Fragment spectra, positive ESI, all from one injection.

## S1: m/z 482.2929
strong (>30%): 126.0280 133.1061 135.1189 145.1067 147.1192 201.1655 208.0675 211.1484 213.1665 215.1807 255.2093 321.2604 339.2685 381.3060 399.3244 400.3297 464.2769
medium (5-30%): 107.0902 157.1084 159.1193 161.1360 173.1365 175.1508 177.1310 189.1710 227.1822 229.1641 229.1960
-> Ion formula C26H44NO5S+; adduct and structure open. Another ion of the same compound would help confirm this. RT = 4.8 min

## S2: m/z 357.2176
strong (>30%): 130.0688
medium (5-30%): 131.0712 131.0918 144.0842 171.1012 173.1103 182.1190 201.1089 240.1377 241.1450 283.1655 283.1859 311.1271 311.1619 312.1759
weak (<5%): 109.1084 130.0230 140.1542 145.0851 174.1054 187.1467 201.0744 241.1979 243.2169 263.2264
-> Tentative composition C21H29N2O3+. Some main peaks are unassigned, so the spectrum may be mixed. RT = 4.8 min

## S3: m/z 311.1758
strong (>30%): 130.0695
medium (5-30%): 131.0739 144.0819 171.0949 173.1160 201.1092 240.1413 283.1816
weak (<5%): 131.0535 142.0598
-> Tentative composition C19H23N2O2+. Some main peaks are unassigned, so the spectrum may be mixed. RT = 5.1 min

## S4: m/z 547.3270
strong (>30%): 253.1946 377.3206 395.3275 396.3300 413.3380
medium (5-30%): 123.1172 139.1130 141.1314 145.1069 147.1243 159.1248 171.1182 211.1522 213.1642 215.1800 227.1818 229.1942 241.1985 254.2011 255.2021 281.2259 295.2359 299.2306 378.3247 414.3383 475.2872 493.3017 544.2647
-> C28H51O8S+; most likely C28H50O8S as [M+H]+. No structure assigned. Some main peaks are unassigned, so the spectrum may be mixed. RT = 5.1 min

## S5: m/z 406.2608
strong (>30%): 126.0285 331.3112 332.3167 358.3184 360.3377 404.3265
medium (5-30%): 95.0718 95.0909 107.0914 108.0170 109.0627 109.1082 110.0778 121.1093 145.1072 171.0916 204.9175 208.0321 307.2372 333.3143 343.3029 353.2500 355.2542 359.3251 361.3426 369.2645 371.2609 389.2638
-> Tentative composition C23H36NO5+. This spectrum alone may not be enough to confirm it. Some main peaks are unassigned, so the spectrum may be mixed. RT = 5.2 min

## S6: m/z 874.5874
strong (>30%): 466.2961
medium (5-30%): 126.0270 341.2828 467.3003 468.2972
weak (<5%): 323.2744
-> C50H84NO9S+; most likely C50H83NO9S as [M+H]+. No structure assigned. Likely class: Steroids and steroid derivatives. RT = 5.3 min.
Fragment ions: 341.2828: C24H37O+

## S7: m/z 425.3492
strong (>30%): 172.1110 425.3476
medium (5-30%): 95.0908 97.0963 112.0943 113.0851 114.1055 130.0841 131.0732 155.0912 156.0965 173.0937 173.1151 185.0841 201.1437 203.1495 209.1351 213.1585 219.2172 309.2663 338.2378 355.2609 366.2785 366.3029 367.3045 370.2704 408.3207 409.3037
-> Tentative composition C23H45N4O3+. RT = 5.5 min.
Fragment ions: 425.3476: C23H45N4O3+ precursor; 408.3207: C23H42N3O3+ loss of NH3; 219.2172: C10H27N4O+; 213.1585: C11H21N2O2+; 203.1495: C8H19N4O2+; 172.1110: C12H14N+

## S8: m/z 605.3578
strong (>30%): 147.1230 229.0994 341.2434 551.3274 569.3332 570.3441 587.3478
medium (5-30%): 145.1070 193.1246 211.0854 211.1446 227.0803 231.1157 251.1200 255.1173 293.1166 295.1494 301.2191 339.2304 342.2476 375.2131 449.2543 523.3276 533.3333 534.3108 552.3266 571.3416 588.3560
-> Mass differences fit H2O to 587.3478, 3 H2O to 551.3274. Low-mass fragments fit 147.1230 C5H15N4O+, 145.1070 C5H13N4O+. RT = 5.8 min

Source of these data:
Source given for the study: animalia
MS platform: maXis
Preparation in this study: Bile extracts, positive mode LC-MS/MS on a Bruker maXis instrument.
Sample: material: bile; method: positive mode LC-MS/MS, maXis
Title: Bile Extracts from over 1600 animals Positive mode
